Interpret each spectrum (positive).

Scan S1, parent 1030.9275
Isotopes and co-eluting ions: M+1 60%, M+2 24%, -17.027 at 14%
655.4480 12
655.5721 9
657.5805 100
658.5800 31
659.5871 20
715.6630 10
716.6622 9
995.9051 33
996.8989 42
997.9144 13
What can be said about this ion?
Best ion formula, uncertain: C65H124NO7+. This scan alone may not settle the call. Elutes at 8.9 min. Collision energy 20.
Assigned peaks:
- 657.5805: C43H77O4+
- 658.5800: C42H76NO4+
- 715.6630: C47H87O4+
- 995.9051: C65H119O6+ loss of H2O + NH3
- 996.8989: C64H118NO6+ loss of CH6O

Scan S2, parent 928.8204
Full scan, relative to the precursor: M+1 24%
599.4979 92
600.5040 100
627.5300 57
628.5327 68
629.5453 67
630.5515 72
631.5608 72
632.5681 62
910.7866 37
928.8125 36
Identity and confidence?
The ion is C59H108NO6+. The selected precursor is its M+2 isotope peak. Elutes at 9.0 min. Collision energy 20.

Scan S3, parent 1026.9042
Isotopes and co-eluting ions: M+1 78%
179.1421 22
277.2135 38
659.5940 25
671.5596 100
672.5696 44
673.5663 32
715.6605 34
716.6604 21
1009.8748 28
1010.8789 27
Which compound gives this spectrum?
Formula: undetermined. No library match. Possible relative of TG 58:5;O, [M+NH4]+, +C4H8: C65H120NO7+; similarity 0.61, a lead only. Elutes at 9.0 min. Collision energy 20.

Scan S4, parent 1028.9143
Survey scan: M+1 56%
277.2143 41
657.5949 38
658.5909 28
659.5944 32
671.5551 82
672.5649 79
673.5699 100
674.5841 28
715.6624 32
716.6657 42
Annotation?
Formula: undetermined. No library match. Elutes at 9.1 min. Collision energy 20.

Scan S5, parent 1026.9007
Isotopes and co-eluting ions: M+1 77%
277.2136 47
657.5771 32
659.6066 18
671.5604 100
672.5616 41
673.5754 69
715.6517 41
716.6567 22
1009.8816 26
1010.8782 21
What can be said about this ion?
Losses from the precursor: NH3 to 1009.8816. Formula: undetermined. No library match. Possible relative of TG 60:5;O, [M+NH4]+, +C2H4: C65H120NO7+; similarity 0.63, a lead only. Elutes at 9.0 min. Collision energy 20.

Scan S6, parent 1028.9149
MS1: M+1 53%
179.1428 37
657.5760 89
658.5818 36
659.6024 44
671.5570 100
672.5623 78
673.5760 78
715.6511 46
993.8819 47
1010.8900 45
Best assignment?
Losses from the precursor: H2O + NH3 to 993.8819. Formula: undetermined. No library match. Elutes at 9.0 min. Collision energy 20.

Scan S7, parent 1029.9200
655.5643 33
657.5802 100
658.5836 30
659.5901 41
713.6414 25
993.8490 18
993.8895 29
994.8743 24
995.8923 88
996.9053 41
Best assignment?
Best ion formula, uncertain: C65H122NO7+. The selected precursor is its M+1 isotope peak. Elutes at 8.9 min. Collision energy 20.

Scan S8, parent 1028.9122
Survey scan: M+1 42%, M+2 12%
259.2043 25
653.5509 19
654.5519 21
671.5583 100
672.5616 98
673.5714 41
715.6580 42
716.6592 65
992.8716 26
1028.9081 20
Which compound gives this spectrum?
Formula: undetermined. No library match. Elutes at 9.1 min. Collision energy 20.

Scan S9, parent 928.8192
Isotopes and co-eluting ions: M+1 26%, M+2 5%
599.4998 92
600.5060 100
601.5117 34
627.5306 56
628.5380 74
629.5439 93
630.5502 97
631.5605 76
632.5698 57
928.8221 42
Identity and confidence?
The ion is C59H108NO6+. The selected precursor is its M+2 isotope peak. Elutes at 9.0 min. Collision energy 20.

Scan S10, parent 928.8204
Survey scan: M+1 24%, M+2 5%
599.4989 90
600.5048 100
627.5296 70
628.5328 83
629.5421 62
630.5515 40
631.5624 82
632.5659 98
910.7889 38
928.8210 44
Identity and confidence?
The ion is C59H108NO6+. The selected precursor is its M+2 isotope peak. Elutes at 9.0 min. Collision energy 20.

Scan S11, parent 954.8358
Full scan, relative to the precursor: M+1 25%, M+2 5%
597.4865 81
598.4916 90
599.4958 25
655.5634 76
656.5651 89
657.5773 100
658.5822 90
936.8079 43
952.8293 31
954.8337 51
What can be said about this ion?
The ion is C61H110NO6+. Class: Glycerolipids. The selected precursor is its M+2 isotope peak. Elutes at 9.1 min. Collision energy 20.

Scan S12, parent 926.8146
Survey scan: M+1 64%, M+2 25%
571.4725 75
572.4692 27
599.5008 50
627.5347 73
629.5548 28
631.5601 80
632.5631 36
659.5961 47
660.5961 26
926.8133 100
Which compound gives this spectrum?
The ion is C59H108NO6+. Class: Glycerolipids. This scan alone may not settle the call. Elutes at 9.1 min. Collision energy 20.
Assigned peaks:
- 571.4725: C37H63O4+
- 572.4692: C36H62NO4+
- 599.5008: C39H67O4+
- 627.5347: C41H71O4+
- 659.5961: C43H79O4+
- 660.5961: C42H78NO4+
- 926.8133: C59H108NO6+ (precursor)

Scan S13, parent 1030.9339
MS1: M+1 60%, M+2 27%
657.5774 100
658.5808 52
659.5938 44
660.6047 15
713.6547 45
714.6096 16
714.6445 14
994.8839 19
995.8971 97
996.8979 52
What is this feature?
Best ion formula, uncertain: C65H124NO7+. Elutes at 8.9 min. Collision energy 20.
Assigned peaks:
- 658.5808: C42H76NO4+
- 659.5938: C43H79O4+
- 660.6047: C43H80O4+•
- 995.8971: C65H119O6+ loss of H2O + NH3
- 996.8979: C64H118NO6+ loss of CH6O

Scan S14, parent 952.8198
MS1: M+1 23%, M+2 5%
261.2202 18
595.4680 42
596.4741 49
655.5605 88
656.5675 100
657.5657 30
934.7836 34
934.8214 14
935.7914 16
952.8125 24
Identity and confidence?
Best ion formula, uncertain: C61H108NO6+. The selected precursor is its M+2 isotope peak. Elutes at 8.9 min. Collision energy 20.

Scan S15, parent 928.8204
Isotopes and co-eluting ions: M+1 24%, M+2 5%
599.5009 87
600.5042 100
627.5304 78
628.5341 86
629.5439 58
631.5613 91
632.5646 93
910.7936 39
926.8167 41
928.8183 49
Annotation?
Best ion formula, uncertain: C59H108NO6+. The selected precursor is its M+2 isotope peak. Elutes at 9.1 min. Collision energy 20.

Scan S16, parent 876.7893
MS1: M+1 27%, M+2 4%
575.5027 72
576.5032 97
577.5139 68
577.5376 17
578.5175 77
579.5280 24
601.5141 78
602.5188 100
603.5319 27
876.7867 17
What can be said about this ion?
The ion is C55H104NO6+. The selected precursor is its M+2 isotope peak. Elutes at 8.9 min. Collision energy 20.

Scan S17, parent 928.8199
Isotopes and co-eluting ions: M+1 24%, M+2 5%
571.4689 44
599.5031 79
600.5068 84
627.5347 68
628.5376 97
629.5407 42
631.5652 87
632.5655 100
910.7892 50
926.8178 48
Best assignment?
The ion is C59H108NO6+. The selected precursor is its M+2 isotope peak. Elutes at 9.1 min. Collision energy 20.

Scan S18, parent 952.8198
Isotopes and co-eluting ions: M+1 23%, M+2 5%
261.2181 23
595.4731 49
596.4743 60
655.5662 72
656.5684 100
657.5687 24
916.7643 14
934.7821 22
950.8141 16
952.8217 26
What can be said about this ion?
Best ion formula, uncertain: C61H108NO6+. The selected precursor is its M+2 isotope peak. Elutes at 8.9 min. Collision energy 20.

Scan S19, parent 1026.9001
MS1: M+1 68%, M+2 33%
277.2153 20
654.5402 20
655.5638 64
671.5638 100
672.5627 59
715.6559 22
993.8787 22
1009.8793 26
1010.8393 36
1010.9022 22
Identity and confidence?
Losses from the precursor: NH3 to 1009.8793. Formula: undetermined. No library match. Elutes at 9.0 min. Collision energy 20.

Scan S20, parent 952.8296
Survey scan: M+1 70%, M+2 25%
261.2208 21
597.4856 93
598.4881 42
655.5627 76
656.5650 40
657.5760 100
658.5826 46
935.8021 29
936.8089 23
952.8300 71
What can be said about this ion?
The ion is C61H110NO6+. Elutes at 9.1 min. Collision energy 20.
Assigned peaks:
- 261.2208: C18H29O+
- 597.4856: C39H65O4+
- 655.5627: C43H75O4+
- 656.5650: C42H74NO4+
- 935.8021: C61H107O6+ loss of NH3
- 936.8089: C61H108O6+•
- 952.8300: C61H110NO6+ (precursor)

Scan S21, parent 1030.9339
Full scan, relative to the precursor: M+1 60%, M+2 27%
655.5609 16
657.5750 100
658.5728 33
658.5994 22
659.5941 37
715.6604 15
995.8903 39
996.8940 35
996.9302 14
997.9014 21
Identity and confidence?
Best ion formula, uncertain: C65H124NO7+. Elutes at 8.9 min. Collision energy 20.

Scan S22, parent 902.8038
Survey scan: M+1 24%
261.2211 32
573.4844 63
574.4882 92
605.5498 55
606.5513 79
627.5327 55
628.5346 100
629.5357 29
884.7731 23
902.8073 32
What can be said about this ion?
The ion is C57H106NO6+. The selected precursor is its M+2 isotope peak. Elutes at 9.0 min. Collision energy 20.

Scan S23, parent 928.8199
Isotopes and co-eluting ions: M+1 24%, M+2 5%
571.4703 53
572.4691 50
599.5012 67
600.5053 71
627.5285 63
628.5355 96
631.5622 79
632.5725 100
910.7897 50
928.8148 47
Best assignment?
The ion is C59H108NO6+. The selected precursor is its M+2 isotope peak. Elutes at 9.1 min. Collision energy 20.

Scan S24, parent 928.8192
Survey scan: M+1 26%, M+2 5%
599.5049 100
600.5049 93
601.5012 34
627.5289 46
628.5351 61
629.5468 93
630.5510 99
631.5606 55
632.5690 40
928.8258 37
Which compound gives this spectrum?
Best ion formula, uncertain: C59H108NO6+. The selected precursor is its M+2 isotope peak. Elutes at 9.0 min. Collision energy 20.

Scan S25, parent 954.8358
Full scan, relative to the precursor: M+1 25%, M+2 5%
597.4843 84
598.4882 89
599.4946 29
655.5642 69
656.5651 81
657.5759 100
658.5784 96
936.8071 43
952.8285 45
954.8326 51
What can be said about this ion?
The ion is C61H110NO6+. The selected precursor is its M+2 isotope peak. Elutes at 9.1 min. Collision energy 20.

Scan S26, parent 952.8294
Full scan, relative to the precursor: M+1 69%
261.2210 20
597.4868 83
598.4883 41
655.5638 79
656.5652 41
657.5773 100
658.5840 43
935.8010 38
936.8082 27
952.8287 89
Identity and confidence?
The ion is C61H110NO6+. Elutes at 9.1 min. Collision energy 20.
Assigned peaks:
- 261.2210: C18H29O+
- 597.4868: C39H65O4+
- 655.5638: C43H75O4+
- 656.5652: C42H74NO4+
- 935.8010: C61H107O6+ loss of NH3
- 952.8287: C61H110NO6+ (precursor)

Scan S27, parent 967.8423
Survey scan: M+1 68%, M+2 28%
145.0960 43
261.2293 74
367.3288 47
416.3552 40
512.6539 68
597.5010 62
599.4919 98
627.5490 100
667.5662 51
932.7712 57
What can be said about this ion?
Best ion formula, uncertain: C61H111N2O6+. Another ion of the same compound would help confirm this. Elutes at 9.1 min. Collision energy 20.
Assigned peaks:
- 597.5010: C38H65N2O3+
- 599.4919: C38H65NO4+•
- 627.5490: C40H71N2O3+

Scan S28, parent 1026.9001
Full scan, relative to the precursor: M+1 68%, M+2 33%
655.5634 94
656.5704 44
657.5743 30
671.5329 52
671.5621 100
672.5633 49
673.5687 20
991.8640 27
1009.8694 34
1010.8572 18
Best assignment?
Losses from the precursor: H2O + NH3 to 991.8640. Formula: undetermined. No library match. Elutes at 8.9 min. Collision energy 20.

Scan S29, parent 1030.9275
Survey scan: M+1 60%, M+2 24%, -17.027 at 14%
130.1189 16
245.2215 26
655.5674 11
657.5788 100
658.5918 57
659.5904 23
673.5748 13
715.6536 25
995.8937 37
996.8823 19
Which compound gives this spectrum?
Best ion formula, uncertain: C65H124NO7+. Elutes at 8.9 min. Collision energy 20.
Assigned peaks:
- 657.5788: C43H77O4+
- 658.5918: C43H78O4+•
- 673.5748: C43H77O5+

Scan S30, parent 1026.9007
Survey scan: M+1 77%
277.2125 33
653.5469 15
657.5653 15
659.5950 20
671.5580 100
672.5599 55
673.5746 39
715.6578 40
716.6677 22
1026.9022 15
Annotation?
Formula: undetermined. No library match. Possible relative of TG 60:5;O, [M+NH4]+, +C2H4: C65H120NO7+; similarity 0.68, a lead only. Elutes at 9.1 min. Collision energy 20.

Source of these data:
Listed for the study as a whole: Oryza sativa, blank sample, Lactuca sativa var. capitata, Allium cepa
Mass spectrometer: Waters Xevo G2 Q-Tof
Sample: organism: Brassica napus; tissue: seed
Data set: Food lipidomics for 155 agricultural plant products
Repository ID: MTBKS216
